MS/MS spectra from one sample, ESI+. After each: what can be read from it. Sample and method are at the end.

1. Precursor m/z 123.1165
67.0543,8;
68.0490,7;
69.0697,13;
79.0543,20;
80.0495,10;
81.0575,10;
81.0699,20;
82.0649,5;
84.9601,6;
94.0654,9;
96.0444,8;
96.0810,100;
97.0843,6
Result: Ion formula probably C9H15+. This spectrum alone may not be enough to confirm it. Much of the strong signal is not assigned to this ion. Retention time: 870 s.

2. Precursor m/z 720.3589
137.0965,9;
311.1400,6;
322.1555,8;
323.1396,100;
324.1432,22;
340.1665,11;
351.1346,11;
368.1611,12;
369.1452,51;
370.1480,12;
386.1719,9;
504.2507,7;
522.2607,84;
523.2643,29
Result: By mass alone: 137.0965 C9H13O+. Retention time: 873 s.

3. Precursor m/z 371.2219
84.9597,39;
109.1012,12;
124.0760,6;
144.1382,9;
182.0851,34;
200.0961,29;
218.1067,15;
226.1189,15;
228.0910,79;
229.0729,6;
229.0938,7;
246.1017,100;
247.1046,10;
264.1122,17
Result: By mass alone: 144.1382 C8H18NO+, 124.0760 C7H10NO+, 109.1012 C8H13+. Retention time: 875 s.

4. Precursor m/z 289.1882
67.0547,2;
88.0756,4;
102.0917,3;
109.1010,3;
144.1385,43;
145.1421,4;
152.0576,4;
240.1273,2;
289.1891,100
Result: By mass alone: 144.1385 C8H18NO+, 109.1010 C8H13+, 102.0917 C5H12NO+, 88.0756 C4H10NO+. Retention time: 892 s.

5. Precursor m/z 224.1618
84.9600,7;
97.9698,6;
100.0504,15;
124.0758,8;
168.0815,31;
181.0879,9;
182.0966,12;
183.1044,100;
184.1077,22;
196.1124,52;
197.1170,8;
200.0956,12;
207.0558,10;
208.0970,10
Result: Not annotated. Retention time: 898 s.

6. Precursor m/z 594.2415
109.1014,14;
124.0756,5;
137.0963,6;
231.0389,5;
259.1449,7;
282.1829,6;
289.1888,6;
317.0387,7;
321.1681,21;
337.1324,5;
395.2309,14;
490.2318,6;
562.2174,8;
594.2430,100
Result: Neutral losses: CH4O to 562.2174. By mass alone: 137.0963 C9H13O+, 124.0756 C7H10NO+, 109.1014 C8H13+. Retention time: 898 s.

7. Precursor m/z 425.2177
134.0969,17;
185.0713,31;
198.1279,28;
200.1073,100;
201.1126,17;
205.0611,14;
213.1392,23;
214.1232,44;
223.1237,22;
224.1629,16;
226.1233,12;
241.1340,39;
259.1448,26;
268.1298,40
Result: Ion C23H29N4O4+, likely [M+H]+ of C23H28N4O4; structure open. Retention time: 899 s.
Peak assignments: 134.0969 C9H12N+ | 185.0713 C11H9N2O+ | 198.1279 C14H16N+ | 200.1073 C13H14NO+ | 205.0611 C10H9N2O3+ | 213.1392 C14H17N2+ | 214.1232 C14H16NO+ | 223.1237 C15H15N2+ | 224.1629 C11H20N4O+• | 226.1233 C15H16NO+ (C8H13N3O3 lost) | 241.1340 C15H17N2O+ (C8H12N2O3 lost) | 259.1448 C15H19N2O2+ (C8H10N2O2 lost) | 268.1298 C12H18N3O4+ (C11H11N lost)

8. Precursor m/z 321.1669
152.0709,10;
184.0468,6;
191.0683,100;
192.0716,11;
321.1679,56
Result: Ion C16H26NaO5+, likely [M+Na]+ of C16H26O5; structure open. Retention time: 901 s.
Peak assignments: 191.0683 C9H12NaO3+ (C7H14O2 lost) | 321.1679 C16H26NaO5+ (precursor)

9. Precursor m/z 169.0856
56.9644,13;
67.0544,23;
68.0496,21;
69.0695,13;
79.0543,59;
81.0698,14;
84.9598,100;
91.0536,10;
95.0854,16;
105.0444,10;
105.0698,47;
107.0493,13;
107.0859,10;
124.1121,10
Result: Ion C9H13O3+, likely [M+H]+ of C9H12O3; structure open. Retention time: 901 s.
Peak assignments: 67.0544 C5H7+ (C4H6O3 lost) | 69.0695 C5H9+ (C4H4O3 lost) | 79.0543 C6H7+ (C3H6O3 lost) | 81.0698 C6H9+ (C3H4O3 lost) | 91.0536 C7H7+ (C2H6O3 lost) | 95.0854 C7H11+ (C2H2O3 lost) | 105.0698 C8H9+ (CH2O2 + H2O lost) | 107.0493 C7H7O+ (C2H6O2 lost) | 107.0859 C8H11+ (CH2O3 lost)

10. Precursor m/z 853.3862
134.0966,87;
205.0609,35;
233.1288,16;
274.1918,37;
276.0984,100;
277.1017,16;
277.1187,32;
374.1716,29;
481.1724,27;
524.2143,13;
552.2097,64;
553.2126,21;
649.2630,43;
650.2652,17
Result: [M+H]+ of C44H52N8O10; a weak lead is Pristinamycin IC, CC1N=C(O)C(NC(=O)c2ncccc2O)C(C)OC(=O)C(c2ccccc2)N=C(O)C2CC(=O)CCN2C(=O)C(Cc2ccc(N(C)C)cc2)N(C)C(=O)C2CCCN2C1=O or something close to it. Retention time: 910 s.
Peak assignments: 134.0966 C9H12N+ | 205.0609 C10H9N2O3+ | 233.1288 C13H17N2O2+ | 274.1918 C16H24N3O+ | 276.0984 C13H14N3O4+ | 277.1187 C14H17N2O4+ | 524.2143 C26H30N5O7+ | 552.2097 C27H30N5O8+ | 649.2630 C32H37N6O9+
Chance of each structure for C44H52N8O10 [M+H]+: Pristinamycin IC, CC1N=C(O)C(NC(=O)c2ncccc2O)C(C)OC(=O)C(c2ccccc2)N=C(O)C2CC(=O)CCN2C(=O)C(Cc2ccc(N(C)C)cc2)N(C)C(=O)C2CCCN2C1=O 0.41 | something else 0.59

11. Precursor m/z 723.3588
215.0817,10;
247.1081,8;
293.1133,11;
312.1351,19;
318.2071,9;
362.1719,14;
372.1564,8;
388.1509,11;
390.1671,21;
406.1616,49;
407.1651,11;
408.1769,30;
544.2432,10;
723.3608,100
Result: No annotation. Retention time: 911 s.

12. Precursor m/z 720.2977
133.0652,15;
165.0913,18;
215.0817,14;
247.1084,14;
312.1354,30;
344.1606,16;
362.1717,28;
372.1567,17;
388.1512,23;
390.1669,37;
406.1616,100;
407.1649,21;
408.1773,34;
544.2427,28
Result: Not annotated. Retention time: 914 s.

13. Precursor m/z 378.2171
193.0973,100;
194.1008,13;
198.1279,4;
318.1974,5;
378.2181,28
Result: Ion C23H28N3O2+, likely [M+H]+ of C23H27N3O2; structure open. Retention time: 918 s.
Peak assignments: 193.0973 C10H13N2O2+ (C13H15N lost) | 198.1279 C14H16N+ (C9H12N2O2 lost) | 318.1974 C21H24N3+ (C2H4O2 lost) | 378.2181 C23H28N3O2+ (precursor)

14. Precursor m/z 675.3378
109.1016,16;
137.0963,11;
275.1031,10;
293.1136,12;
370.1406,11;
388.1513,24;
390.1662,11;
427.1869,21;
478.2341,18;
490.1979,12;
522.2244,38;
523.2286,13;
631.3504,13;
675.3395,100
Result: Neutral losses: CO2 to 631.3504. By mass alone: 137.0963 C9H13O+, 109.1016 C8H13+. Ranked ion formulas (unconfirmed): C37H47N4O8+ 0.11. Retention time: 918 s.

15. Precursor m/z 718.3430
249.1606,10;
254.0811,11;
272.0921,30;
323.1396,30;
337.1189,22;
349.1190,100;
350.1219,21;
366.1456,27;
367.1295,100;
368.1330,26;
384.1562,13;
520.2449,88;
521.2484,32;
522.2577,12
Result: Unknown. Retention time: 921 s.

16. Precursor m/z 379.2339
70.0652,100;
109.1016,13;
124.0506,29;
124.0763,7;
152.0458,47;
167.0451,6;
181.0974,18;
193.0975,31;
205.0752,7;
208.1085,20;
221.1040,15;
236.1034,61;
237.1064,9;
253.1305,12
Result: Ranked ion formulas (unconfirmed): C19H31N4O4+ 0.57. If right, neutral C19H30N4O4, [M+H]+. Assuming C19H31N4O4+: main product ions: 253.1305 C11H17N4O3+, 236.1034 C11H14N3O3+, 221.1040 C10H13N4O2+, 208.1085 C10H14N3O2+, 193.0975 C10H13N2O2+, 181.0974 C9H13N2O2+, 167.0451 C7H7N2O3+, 152.0458 C6H6N3O2+, 124.0763 C7H10NO+, 124.0506 C5H6N3O+, 109.1016 C8H13+, 70.0652 C4H8N+. Retention time: 924 s.

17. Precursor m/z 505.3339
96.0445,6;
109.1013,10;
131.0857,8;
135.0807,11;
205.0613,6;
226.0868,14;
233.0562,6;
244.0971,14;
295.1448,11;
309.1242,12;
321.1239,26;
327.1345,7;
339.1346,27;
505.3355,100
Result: Composition C24H50NaO9+; not identified further. Another ion of the same compound would help confirm this. Retention time: 931 s.

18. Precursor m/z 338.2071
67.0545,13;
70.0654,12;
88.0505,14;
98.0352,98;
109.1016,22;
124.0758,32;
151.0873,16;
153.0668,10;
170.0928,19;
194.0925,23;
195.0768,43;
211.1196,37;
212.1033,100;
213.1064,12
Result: Ion formula probably C17H28N3O4+. Retention time: 940 s.
Peak assignments: 67.0545 C5H7+ | 70.0654 C4H8N+ | 98.0352 C3H4N3O+ | 109.1016 C8H13+ | 124.0758 C7H10NO+ | 151.0873 C8H11N2O+ (C9H17NO3 lost) | 153.0668 C7H9N2O2+ (C10H19NO2 lost) | 170.0928 C7H12N3O2+ (C10H16O2 lost) | 194.0925 C9H12N3O2+ (C8H16O2 lost) | 195.0768 C9H11N2O3+ (C8H17NO lost) | 212.1033 C9H14N3O3+ (C8H14O lost)

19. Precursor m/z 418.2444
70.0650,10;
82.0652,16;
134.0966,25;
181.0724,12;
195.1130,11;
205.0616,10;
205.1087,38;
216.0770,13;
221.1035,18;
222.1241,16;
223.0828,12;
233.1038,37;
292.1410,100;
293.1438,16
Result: By mass alone: 134.0966 C9H12N+, 82.0652 C5H8N+, 70.0650 C4H8N+. Retention time: 943 s.

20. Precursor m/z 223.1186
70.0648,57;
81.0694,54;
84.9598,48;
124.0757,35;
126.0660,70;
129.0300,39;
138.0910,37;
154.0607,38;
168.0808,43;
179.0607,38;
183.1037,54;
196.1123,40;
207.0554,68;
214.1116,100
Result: By mass alone: 126.0660 C5H8N3O+, 124.0757 C7H10NO+, 81.0694 C6H9+, 70.0648 C4H8N+. Retention time: 943 s.

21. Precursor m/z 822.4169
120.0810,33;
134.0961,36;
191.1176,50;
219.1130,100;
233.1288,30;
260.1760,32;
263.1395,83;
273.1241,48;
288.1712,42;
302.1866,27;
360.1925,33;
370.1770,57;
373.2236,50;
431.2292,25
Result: By mass alone: 134.0961 C9H12N+, 120.0810 C8H10N+. Retention time: 944 s.

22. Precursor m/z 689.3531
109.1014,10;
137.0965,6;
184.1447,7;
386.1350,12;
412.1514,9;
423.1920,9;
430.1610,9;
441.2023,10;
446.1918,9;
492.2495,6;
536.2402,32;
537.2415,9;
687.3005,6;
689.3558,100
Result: By mass alone: 137.0965 C9H13O+, 109.1014 C8H13+. Ranked ion formulas (unconfirmed): C38H49N4O8+ 0.21. Retention time: 945 s.

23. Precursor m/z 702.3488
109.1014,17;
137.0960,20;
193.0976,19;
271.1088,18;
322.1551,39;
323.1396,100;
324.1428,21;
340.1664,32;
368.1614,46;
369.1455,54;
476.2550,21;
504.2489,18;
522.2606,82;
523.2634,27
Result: Ranked ion formulas (unconfirmed): C41H47F3N3O4+ 0.84. If right, neutral C41H46F3N3O4, [M+H]+. Assuming C41H47F3N3O4+: assigned ions: 322.1551 C19H20N3O2+, 193.0976 C10H13N2O2+, 137.0960 C9H13O+, 109.1014 C8H13+. Retention time: 947 s.

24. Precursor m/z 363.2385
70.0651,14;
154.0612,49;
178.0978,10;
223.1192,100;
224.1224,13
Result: Ion formula probably C19H31N4O3+. Retention time: 950 s.
Peak assignments: 70.0651 C4H8N+ | 154.0612 C6H8N3O2+ | 178.0978 C9H12N3O+ (C10H19NO2 lost) | 223.1192 C10H15N4O2+ (C9H16O lost)

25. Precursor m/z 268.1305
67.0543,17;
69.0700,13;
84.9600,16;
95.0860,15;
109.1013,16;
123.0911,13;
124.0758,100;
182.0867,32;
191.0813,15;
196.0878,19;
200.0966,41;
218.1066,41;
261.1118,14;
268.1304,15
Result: Composition C15H19NNaO2+; not identified further. Another ion of the same compound would help confirm this. Retention time: 957 s.

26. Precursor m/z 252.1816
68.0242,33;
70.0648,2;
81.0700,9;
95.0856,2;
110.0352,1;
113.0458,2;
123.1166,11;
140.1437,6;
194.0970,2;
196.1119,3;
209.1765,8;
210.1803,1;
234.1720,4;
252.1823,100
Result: Ion C12H22N5O+, likely [M+H]+ of C12H21N5O; structure open. Retention time: 961 s.
Peak assignments: 70.0648 C4H8N+ (C8H14N4O lost) | 81.0700 C6H9+ (C6H13N5O lost) | 95.0856 C7H11+ (C5H11N5O lost) | 110.0352 C4H4N3O+ (C8H18N2 lost) | 123.1166 C9H15+ (C3H7N5O lost) | 140.1437 C9H18N+ (C3H4N4O lost) | 209.1765 C11H21N4+ (HNCO lost) | 234.1720 C12H20N5+ (H2O lost) | 252.1823 C12H22N5O+ (precursor)

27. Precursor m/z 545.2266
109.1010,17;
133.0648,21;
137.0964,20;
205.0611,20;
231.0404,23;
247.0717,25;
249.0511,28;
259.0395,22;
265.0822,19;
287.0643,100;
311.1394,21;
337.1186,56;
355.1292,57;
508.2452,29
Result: By mass alone: 137.0964 C9H13O+, 109.1010 C8H13+. Ranked ion formulas (unconfirmed): C23H37N4O9S+ 0.14. Retention time: 978 s.

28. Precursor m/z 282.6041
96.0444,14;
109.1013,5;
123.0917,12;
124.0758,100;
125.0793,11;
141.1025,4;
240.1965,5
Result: Unknown. Retention time: 980 s.

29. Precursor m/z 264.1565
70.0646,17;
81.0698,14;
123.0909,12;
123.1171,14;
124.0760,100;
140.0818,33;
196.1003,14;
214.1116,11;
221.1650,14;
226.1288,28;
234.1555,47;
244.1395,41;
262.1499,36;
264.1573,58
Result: Composition C13H23NNaO3+; not identified further. Another ion of the same compound would help confirm this. Retention time: 985 s.

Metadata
Organism or sample type: Streptomyces
MS platform: maXis
Preparation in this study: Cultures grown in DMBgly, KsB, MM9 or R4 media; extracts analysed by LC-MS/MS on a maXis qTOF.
This injection: strain: SW4; medium: R4
Study: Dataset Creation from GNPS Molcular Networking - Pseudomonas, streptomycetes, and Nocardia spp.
Tags: paired omics, Pseudomonas, Nocardia, Streptomycetes
